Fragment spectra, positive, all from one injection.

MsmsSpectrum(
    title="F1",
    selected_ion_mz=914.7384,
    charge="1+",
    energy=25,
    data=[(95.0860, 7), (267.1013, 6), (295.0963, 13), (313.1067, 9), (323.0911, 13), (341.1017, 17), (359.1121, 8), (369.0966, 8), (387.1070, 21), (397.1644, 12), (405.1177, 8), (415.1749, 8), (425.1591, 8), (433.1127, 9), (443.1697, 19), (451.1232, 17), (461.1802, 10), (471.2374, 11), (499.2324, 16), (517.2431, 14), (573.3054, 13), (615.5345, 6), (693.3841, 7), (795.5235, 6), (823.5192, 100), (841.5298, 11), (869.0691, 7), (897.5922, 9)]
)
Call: Fragments with one fitting formula: 95.0860 C7H11+. Formula: undetermined. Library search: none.

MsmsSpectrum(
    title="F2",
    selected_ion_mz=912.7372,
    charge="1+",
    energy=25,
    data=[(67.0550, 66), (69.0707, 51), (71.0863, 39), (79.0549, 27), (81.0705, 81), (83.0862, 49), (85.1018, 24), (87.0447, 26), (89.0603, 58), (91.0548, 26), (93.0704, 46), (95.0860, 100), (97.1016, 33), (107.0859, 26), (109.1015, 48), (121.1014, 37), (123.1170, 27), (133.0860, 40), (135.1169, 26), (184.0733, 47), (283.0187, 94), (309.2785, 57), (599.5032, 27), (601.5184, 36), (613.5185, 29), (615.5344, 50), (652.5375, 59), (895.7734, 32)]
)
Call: Fragments with one fitting formula: 109.1015 C8H13+, 107.0859 C8H11+, 97.1016 C7H13+, 95.0860 C7H11+, 93.0704 C7H9+, 91.0548 C7H7+, 89.0603 C4H9O2+, 87.0447 C4H7O2+, 85.1018 C6H13+, 83.0862 C6H11+, 81.0705 C6H9+, 79.0549 C6H7+, 71.0863 C5H11+, 69.0707 C5H9+, 67.0550 C5H7+. Often a marker: 91.0548 (benzyl or tropylium), 89.0603 (polyethylene glycol unit); isomers are possible. Formula: undetermined. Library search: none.

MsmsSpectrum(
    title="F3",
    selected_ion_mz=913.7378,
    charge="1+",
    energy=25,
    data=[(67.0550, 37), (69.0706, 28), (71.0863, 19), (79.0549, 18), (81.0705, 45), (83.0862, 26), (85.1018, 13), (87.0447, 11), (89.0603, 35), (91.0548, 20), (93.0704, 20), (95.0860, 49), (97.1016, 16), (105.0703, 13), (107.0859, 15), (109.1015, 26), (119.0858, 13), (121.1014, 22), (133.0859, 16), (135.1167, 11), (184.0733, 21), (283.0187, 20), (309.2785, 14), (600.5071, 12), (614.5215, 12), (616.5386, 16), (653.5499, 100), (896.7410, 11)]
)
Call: Fragments with one fitting formula: 109.1015 C8H13+, 107.0859 C8H11+, 105.0703 C8H9+, 97.1016 C7H13+, 95.0860 C7H11+, 93.0704 C7H9+, 91.0548 C7H7+, 89.0603 C4H9O2+, 87.0447 C4H7O2+, 85.1018 C6H13+, 83.0862 C6H11+, 81.0705 C6H9+, 79.0549 C6H7+, 71.0863 C5H11+, 69.0706 C5H9+, 67.0550 C5H7+. Often a marker: 91.0548 (benzyl or tropylium), 89.0603 (polyethylene glycol unit); isomers are possible. Formula: undetermined. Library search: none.

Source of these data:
Organism: Mus musculus
Instrument: Thermo Q Exactive Plus Orbitrap
Treatment: 500 nm polystyrene microplastic
Time: 12 weeks
Dose: 100 mg/kg body weight weekly
Material: liver
Sample: chromatography: None (Direct infusion); sample source: Liver
Dataset: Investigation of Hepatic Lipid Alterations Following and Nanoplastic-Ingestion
